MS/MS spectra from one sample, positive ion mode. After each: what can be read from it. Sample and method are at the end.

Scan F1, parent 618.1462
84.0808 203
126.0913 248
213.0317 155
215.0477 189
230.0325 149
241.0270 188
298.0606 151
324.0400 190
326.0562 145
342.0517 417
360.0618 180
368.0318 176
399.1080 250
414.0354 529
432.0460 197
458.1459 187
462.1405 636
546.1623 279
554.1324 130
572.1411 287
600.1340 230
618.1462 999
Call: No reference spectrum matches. Tentative formulas, best first: C20H34N3O15P2+ (100% of fragment height). Neutral losses: H2O to 600.1340, CH2O2 to 572.1411. Fragments with one fitting formula: 126.0913 C7H12NO+, 84.0808 C5H10N+. Observed at 193 s.

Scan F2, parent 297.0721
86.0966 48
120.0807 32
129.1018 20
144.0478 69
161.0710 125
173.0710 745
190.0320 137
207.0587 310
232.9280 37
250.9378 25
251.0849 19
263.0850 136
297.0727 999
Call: Ion formula probably C13H17N2O2S2+. Confidence 0.50. Observed at 203 s.
Annotated peaks: 86.0966 C5H12N+; 120.0807 C8H10N+; 144.0478 C6H10NOS+; 161.0710 C9H9N2O+; 173.0710 C10H9N2O+; 190.0320 C10H8NOS+; 207.0587 C10H11N2OS+ (C3H6OS lost); 263.0850 C13H15N2O2S+ (H2S lost); 297.0727 C13H17N2O2S2+ precursor
Ranked candidates for C13H16N2O2S2 [M+H]+: OCC1CSC(C2CSC(c3ccccc3O)=N2)N1 (0.26); something else (0.74)

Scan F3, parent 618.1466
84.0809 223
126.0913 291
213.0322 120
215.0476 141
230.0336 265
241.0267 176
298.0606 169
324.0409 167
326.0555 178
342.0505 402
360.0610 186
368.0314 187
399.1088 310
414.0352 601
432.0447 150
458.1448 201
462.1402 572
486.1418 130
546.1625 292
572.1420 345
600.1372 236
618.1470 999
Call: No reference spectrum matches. Tentative formulas, best first: C20H34N3O15P2+ (100% of fragment height). Neutral losses: H2O to 600.1372, CH2O2 to 572.1420. Fragments with one fitting formula: 126.0913 C7H12NO+, 84.0809 C5H10N+. Observed at 198 s.

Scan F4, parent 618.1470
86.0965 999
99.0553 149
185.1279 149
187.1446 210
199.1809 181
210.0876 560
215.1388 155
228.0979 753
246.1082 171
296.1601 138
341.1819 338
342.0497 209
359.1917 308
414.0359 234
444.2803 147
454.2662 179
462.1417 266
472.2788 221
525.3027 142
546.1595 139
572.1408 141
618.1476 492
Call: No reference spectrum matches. Tentative formulas, best first: C20H34N3O15P2+ (84% of fragment height). The first would be C20H33N3O15P2 as [M+H]+. If C20H34N3O15P2+: assigned ions: 572.1408 C19H32N3O13P2+, 414.0359 C12H18NO11P2+, 341.1819 C14H29O9+, 296.1601 C14H22N3O4+, 246.1082 C9H16N3O5+, 228.0979 C9H14N3O4+, 215.1388 C10H19N2O3+, 210.0876 C9H12N3O3+, 199.1809 C11H23N2O+, 187.1446 C9H19N2O2+, 185.1279 C9H17N2O2+, 99.0553 C4H7N2O+, 86.0965 C5H12N+. Neutral losses: CH2O2 to 572.1408. Observed at 214 s.

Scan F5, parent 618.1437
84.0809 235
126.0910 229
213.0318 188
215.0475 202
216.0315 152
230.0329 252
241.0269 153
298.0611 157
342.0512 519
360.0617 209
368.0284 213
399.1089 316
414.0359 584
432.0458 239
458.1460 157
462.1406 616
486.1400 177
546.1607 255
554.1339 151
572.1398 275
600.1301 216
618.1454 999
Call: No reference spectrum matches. Formula: undetermined. Neutral losses: CH2O2 to 572.1398. Fragments with one fitting formula: 84.0809 C5H10N+. Observed at 204 s.

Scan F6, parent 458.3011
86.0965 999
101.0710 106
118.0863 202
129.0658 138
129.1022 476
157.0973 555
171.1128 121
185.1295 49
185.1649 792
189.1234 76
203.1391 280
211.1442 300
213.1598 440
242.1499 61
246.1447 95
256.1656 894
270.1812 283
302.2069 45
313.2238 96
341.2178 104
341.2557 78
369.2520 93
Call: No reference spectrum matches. Tentative formulas, best first: C26H40N3O4+ (97% of fragment height). The first would be C26H39N3O4 as [M+H]+. If C26H40N3O4+: assigned ions: 369.2520 C23H33N2O2+, 302.2069 C14H28N3O4+, 270.1812 C13H24N3O3+, 256.1656 C12H22N3O3+, 246.1447 C10H20N3O4+, 242.1499 C11H20N3O3+, 213.1598 C11H21N2O2+, 211.1442 C11H19N2O2+, 203.1391 C9H19N2O3+, 189.1234 C8H17N2O3+, 185.1649 C10H21N2O+, 171.1128 C8H15N2O2+, 157.0973 C7H13N2O2+, 129.1022 C6H13N2O+, 129.0658 C5H9N2O2+, 118.0863 C5H12NO2+, 101.0710 C4H9N2O+, 86.0965 C5H12N+. Observed at 207 s.

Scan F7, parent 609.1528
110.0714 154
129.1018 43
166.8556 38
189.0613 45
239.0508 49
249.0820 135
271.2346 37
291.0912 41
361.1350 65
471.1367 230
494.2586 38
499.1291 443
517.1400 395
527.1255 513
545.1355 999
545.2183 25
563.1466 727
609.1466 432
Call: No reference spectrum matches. Tentative formulas, best first: C21H29N4O17+ (89% of fragment height). Neutral losses: CH2O2 to 563.1466, CH2O2 + H2O to 545.1355. Fragments with one fitting formula: 110.0714 C5H8N3+. Observed at 198 s.

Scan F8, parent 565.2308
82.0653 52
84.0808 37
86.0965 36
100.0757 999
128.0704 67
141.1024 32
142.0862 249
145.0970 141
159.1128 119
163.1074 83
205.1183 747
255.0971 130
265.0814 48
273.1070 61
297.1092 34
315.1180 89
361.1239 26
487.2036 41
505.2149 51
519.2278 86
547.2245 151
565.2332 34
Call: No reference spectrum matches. Formula: undetermined. Fragments with one fitting formula: 163.1074 C6H15N2O3+, 159.1128 C7H15N2O2+, 145.0970 C6H13N2O2+, 142.0862 C7H12NO2+, 100.0757 C5H10NO+, 82.0653 C5H8N+. Observed at 211 s.

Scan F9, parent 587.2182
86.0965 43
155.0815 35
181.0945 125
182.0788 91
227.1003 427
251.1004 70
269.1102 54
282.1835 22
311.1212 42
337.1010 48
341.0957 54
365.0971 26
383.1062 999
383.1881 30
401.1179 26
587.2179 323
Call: Likely Aerobactin, CC(=O)N(O)CCCCC(NC(=O)CC(O)(CC(=O)NC(CCCCN(O)C(C)=O)C(=O)O)C(=O)O)C(=O)O (C22H36N4O13, [M+Na]+). Likely class: Carboxylic acids and derivatives. Confidence 0.74. Observed at 196 s.
Annotated peaks: 86.0965 C5H12N+; 181.0945 C7H14N2NaO2+; 182.0788 C7H13NNaO3+; 227.1003 C8H16N2NaO4+; 251.1004 C10H16N2NaO4+; 337.1010 C13H18N2NaO7+; 587.2179 C22H36N4NaO13+ precursor
Ranked candidates for C22H36N4O13 [M+Na]+: Aerobactin, CC(=O)N(O)CCCCC(NC(=O)CC(O)(CC(=O)NC(CCCCN(O)C(C)=O)C(=O)O)C(=O)O)C(=O)O (0.74); CC(=O)N(O)CCCCC(NC(=O)CC(O)(CC(=O)O)C(=O)NC(CCCCN(O)C(C)=O)C(=O)O)C(=O)O (in silico) (0.03); something else (0.23)

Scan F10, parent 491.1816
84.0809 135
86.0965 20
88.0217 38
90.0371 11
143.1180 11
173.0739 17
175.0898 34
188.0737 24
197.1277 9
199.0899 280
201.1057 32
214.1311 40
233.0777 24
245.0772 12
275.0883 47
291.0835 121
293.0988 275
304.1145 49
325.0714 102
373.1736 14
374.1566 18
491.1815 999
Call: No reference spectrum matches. Tentative formulas, best first: C19H31N4O9S+ (100% of fragment height). Fragments with one fitting formula: 86.0965 C5H12N+, 84.0809 C5H10N+. Observed at 211 s.

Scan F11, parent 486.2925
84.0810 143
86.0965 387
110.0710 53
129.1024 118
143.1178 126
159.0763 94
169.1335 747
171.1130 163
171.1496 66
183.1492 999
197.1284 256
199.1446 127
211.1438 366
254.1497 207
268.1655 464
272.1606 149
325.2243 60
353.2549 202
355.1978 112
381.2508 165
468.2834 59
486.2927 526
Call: Ion C22H40N5O7+, likely [M+H]+ of C22H39N5O7; structure open. Likely class: Polypeptides. This scan alone may not settle the call. Confidence 0.87. Observed at 200 s.
Annotated peaks: 84.0810 C5H10N+; 86.0965 C5H12N+; 110.0710 C5H8N3+; 129.1024 C6H13N2O+; 143.1178 C7H15N2O+; 159.0763 C6H11N2O3+; 169.1335 C9H17N2O+; 171.1130 C8H15N2O2+; 171.1496 C9H19N2O+; 183.1492 C10H19N2O+; 197.1284 C10H17N2O2+; 199.1446 C10H19N2O2+; 211.1438 C11H19N2O2+; 254.1497 C12H20N3O3+; 268.1655 C13H22N3O3+; 272.1606 C12H22N3O4+; 325.2243 C16H29N4O3+; 355.1978 C16H27N4O5+; 381.2508 C19H33N4O4+; 468.2834 C22H38N5O6+ (H2O lost); 486.2927 C22H40N5O7+ precursor

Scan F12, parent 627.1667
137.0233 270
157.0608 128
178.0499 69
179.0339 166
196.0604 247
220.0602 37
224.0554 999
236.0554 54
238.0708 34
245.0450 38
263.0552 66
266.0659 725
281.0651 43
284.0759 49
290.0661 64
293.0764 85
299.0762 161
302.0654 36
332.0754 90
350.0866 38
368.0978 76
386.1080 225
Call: [M+H]+ of C26H30N2O16; a weak lead is O=C(NC(COC(=O)C(CO)NC(=O)c1cc(C2OC(CO)C(O)C(O)C2O)cc(O)c1O)C(=O)O)c1cccc(O)c1O or something close to it. Likely class: Peptidomimetics. Confidence 0.52. Observed at 199 s.
Annotated peaks: 137.0233 C7H5O3+; 157.0608 C6H9N2O3+; 178.0499 C9H8NO3+; 179.0339 C9H7O4+; 196.0604 C9H10NO4+; 224.0554 C10H10NO5+; 236.0554 C11H10NO5+; 263.0552 C13H11O6+; 266.0659 C12H12NO6+; 281.0651 C13H13O7+; 284.0759 C12H14NO7+; 290.0661 C14H12NO6+; 293.0764 C13H13N2O6+; 299.0762 C13H15O8+; 332.0754 C16H14NO7+; 368.0978 C16H18NO9+; 386.1080 C16H20NO10+
Ranked candidates for C26H30N2O16 [M+H]+: O=C(NC(COC(=O)C(CO)NC(=O)c1cccc(O)c1O)C(=O)O)c1cc(C2OC(CO)C(O)C(O)C2O)cc(O)c1O (0.20); O=C(NC(COC(=O)C(CO)NC(=O)c1cc(C2OC(CO)C(O)C(O)C2O)cc(O)c1O)C(=O)O)c1cccc(O)c1O (0.12); something else (0.68)

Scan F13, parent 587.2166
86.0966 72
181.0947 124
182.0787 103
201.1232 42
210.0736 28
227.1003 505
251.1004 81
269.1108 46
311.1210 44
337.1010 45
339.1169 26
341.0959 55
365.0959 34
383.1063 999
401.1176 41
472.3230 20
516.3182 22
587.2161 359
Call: Likely Aerobactin, CC(=O)N(O)CCCCC(NC(=O)CC(O)(CC(=O)NC(CCCCN(O)C(C)=O)C(=O)O)C(=O)O)C(=O)O (C22H36N4O13, [M+Na]+). Likely class: Carboxylic acids and derivatives. Confidence 0.74. Observed at 189 s.
Annotated peaks: 86.0966 C5H12N+; 181.0947 C7H14N2NaO2+; 182.0787 C7H13NNaO3+; 201.1232 C9H17N2O3+; 227.1003 C8H16N2NaO4+; 251.1004 C10H16N2NaO4+; 269.1108 C10H18N2NaO5+; 337.1010 C13H18N2NaO7+; 341.0959 C12H18N2NaO8+; 587.2161 C22H36N4NaO13+ precursor
Ranked candidates for C22H36N4O13 [M+Na]+: Aerobactin, CC(=O)N(O)CCCCC(NC(=O)CC(O)(CC(=O)NC(CCCCN(O)C(C)=O)C(=O)O)C(=O)O)C(=O)O (0.74); CC(=O)N(O)CCCCC(NC(=O)CC(O)(CC(=O)O)C(=O)NC(CCCCN(O)C(C)=O)C(=O)O)C(=O)O (in silico) (0.03); something else (0.23)

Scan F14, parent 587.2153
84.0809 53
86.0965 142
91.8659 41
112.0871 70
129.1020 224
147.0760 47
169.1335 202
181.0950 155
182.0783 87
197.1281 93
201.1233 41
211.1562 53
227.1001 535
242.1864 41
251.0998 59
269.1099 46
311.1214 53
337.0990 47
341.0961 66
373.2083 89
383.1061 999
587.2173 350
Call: Likely Aerobactin, CC(=O)N(O)CCCCC(NC(=O)CC(O)(CC(=O)NC(CCCCN(O)C(C)=O)C(=O)O)C(=O)O)C(=O)O (C22H36N4O13, [M+Na]+). Likely class: Carboxylic acids and derivatives. Confidence 0.71. Observed at 203 s.
Annotated peaks: 84.0809 C5H10N+; 86.0965 C5H12N+; 112.0871 C5H10N3+; 129.1020 C6H13N2O+; 147.0760 C5H11N2O3+; 169.1335 C9H17N2O+; 181.0950 C7H14N2NaO2+; 182.0783 C7H13NNaO3+; 197.1281 C10H17N2O2+; 201.1233 C9H17N2O3+; 211.1562 C10H19N4O+; 227.1001 C8H16N2NaO4+; 242.1864 C12H24N3O2+; 341.0961 C12H18N2NaO8+; 587.2173 C22H36N4NaO13+ precursor
Ranked candidates for C22H36N4O13 [M+Na]+: Aerobactin, CC(=O)N(O)CCCCC(NC(=O)CC(O)(CC(=O)NC(CCCCN(O)C(C)=O)C(=O)O)C(=O)O)C(=O)O (0.71); CC(=O)N(O)CCCCC(NC(=O)CC(O)(CC(=O)O)C(=O)NC(CCCCN(O)C(C)=O)C(=O)O)C(=O)O (in silico) (0.03); something else (0.26)

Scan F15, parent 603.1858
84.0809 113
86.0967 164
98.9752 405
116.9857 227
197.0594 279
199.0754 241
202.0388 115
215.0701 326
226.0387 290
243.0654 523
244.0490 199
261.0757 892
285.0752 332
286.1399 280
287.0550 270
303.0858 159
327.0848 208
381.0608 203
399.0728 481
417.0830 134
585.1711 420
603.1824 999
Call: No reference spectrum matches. Formula: undetermined. Fragments with one fitting formula: 86.0967 C5H12N+, 84.0809 C5H10N+. Observed at 187 s.

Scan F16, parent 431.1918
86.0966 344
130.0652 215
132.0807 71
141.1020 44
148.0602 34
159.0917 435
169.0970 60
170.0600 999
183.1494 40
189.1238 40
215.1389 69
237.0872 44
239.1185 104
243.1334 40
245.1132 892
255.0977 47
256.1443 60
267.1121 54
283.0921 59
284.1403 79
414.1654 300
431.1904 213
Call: [M+H]+ of C21H26N4O6; a weak lead is NC(Cc1c[nH]c2ccccc12)C(=O)N1CCCC1C(=O)NC(CCC(=O)O)C(=O)O or something close to it. Confidence 0.57. Observed at 204 s.
Annotated peaks: 86.0966 C5H12N+; 130.0652 C9H8N+; 132.0807 C9H10N+; 141.1020 C7H13N2O+; 159.0917 C10H11N2+; 169.0970 C8H13N2O2+; 170.0600 C11H8NO+; 189.1238 C8H17N2O3+; 215.1389 C10H19N2O3+; 237.0872 C11H13N2O4+; 239.1185 C15H15N2O+; 243.1334 C11H19N2O4+; 245.1132 C10H17N2O5+; 255.0977 C11H15N2O5+; 256.1443 C15H18N3O+; 267.1121 C16H15N2O2+; 283.0921 C12H15N2O6+; 284.1403 C16H18N3O2+; 414.1654 C21H24N3O6+ (NH3 lost); 431.1904 C21H27N4O6+ precursor
Ranked candidates for C21H26N4O6 [M+H]+: NC(Cc1c[nH]c2ccccc12)C(=O)N1CCCC1C(=O)NC(CCC(=O)O)C(=O)O (0.57); something else (0.43)

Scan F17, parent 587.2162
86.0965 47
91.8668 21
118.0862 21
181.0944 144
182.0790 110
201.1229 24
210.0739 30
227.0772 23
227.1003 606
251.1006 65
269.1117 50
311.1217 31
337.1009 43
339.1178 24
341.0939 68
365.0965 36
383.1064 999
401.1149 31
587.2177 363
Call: Likely Aerobactin, CC(=O)N(O)CCCCC(NC(=O)CC(O)(CC(=O)NC(CCCCN(O)C(C)=O)C(=O)O)C(=O)O)C(=O)O (C22H36N4O13, [M+Na]+). Likely class: Carboxylic acids and derivatives. Confidence 0.74. Observed at 195 s.
Annotated peaks: 86.0965 C5H12N+; 181.0944 C7H14N2NaO2+; 182.0790 C7H13NNaO3+; 227.1003 C8H16N2NaO4+; 251.1006 C10H16N2NaO4+; 269.1117 C10H18N2NaO5+; 337.1009 C13H18N2NaO7+; 341.0939 C9H17N4O10+; 587.2177 C22H36N4NaO13+ precursor
Ranked candidates for C22H36N4O13 [M+Na]+: Aerobactin, CC(=O)N(O)CCCCC(NC(=O)CC(O)(CC(=O)NC(CCCCN(O)C(C)=O)C(=O)O)C(=O)O)C(=O)O (0.74); CC(=O)N(O)CCCCC(NC(=O)CC(O)(CC(=O)O)C(=O)NC(CCCCN(O)C(C)=O)C(=O)O)C(=O)O (in silico) (0.03); something else (0.23)

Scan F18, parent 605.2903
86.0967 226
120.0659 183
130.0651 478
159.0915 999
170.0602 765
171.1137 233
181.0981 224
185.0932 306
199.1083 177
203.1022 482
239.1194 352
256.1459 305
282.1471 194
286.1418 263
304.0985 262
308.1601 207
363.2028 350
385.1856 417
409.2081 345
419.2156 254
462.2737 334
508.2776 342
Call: Ion C28H41N6O9+, likely [M+H]+ of C28H40N6O9; structure open. Confidence 0.84. Observed at 214 s.
Annotated peaks: 86.0967 C5H12N+; 120.0659 C4H10NO3+; 130.0651 C9H8N+; 159.0915 C10H11N2+; 170.0602 C11H8NO+; 171.1137 C8H15N2O2+; 181.0981 C9H13N2O2+; 199.1083 C9H15N2O3+; 203.1022 C8H15N2O4+; 256.1459 C17H20O2+•; 308.1601 C15H22N3O4+; 409.2081 C19H29N4O6+; 508.2776 C24H38N5O7+ (C4H3NO2 lost)
Ranked candidates for C28H40N6O9 [M+H]+: CC(O)C(NC(=O)C(NC(=O)C(NC(=O)C1CCCN1C(=O)C(N)Cc1c[nH]c2ccccc12)C(C)O)C(C)O)C(=O)O (in silico) (0.21); something else (0.79)

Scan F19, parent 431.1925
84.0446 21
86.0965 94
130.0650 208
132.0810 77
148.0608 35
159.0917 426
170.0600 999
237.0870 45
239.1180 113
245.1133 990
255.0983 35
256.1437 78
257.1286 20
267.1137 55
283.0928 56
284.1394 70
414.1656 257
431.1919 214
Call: [M+H]+ of C21H26N4O6; a weak lead is NC(Cc1c[nH]c2ccccc12)C(=O)N1CCCC1C(=O)NC(CCC(=O)O)C(=O)O or something close to it. Confidence 0.57. Observed at 210 s.
Annotated peaks: 86.0965 C5H12N+; 130.0650 C9H8N+; 132.0810 C9H10N+; 159.0917 C10H11N2+; 170.0600 C11H8NO+; 237.0870 C11H13N2O4+; 239.1180 C15H15N2O+; 245.1133 C10H17N2O5+; 256.1437 C15H18N3O+; 267.1137 C16H15N2O2+; 283.0928 C12H15N2O6+; 284.1394 C16H18N3O2+; 414.1656 C21H24N3O6+ (NH3 lost); 431.1919 C21H27N4O6+ precursor
Ranked candidates for C21H26N4O6 [M+H]+: NC(Cc1c[nH]c2ccccc12)C(=O)N1CCCC1C(=O)NC(CCC(=O)O)C(=O)O (0.57); something else (0.43)

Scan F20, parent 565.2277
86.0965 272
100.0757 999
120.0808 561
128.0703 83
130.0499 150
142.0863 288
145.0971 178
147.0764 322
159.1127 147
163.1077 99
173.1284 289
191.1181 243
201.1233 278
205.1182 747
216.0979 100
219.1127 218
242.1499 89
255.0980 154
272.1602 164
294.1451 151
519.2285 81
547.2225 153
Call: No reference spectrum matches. Formula: undetermined. Fragments with one fitting formula: 163.1077 C6H15N2O3+, 147.0764 C5H11N2O3+, 145.0971 C6H13N2O2+, 142.0863 C7H12NO2+, 130.0499 C5H8NO3+, 120.0808 C8H10N+, 100.0757 C5H10NO+, 86.0965 C5H12N+. Observed at 215 s.

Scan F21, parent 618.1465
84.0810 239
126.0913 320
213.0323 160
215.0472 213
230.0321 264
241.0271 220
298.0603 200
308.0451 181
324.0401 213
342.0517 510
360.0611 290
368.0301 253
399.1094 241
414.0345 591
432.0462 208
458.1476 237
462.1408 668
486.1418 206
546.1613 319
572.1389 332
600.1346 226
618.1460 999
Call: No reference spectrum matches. Tentative formulas, best first: C20H34N3O15P2+ (100% of fragment height). Neutral losses: H2O to 600.1346, CH2O2 to 572.1389. Fragments with one fitting formula: 126.0913 C7H12NO+, 84.0810 C5H10N+. Observed at 209 s.

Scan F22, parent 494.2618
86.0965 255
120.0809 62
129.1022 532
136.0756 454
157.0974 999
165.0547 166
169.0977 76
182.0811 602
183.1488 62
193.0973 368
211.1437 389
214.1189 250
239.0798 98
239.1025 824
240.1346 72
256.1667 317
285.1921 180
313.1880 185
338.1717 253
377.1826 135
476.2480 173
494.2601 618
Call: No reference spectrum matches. Tentative formulas, best first: C23H36N5O7+ (96% of fragment height). Fragments with one fitting formula: 157.0974 C7H13N2O2+, 129.1022 C6H13N2O+, 120.0809 C8H10N+, 86.0965 C5H12N+. Observed at 197 s.

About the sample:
Organism or sample type: Escherichia coli
Acquired on: Q Exactive
Preparation in this study: Extracts of bacterial cultures analysed by LC-MS/MS on a Q Exactive for feature-based molecular networking.
Strain: Nissle
Title: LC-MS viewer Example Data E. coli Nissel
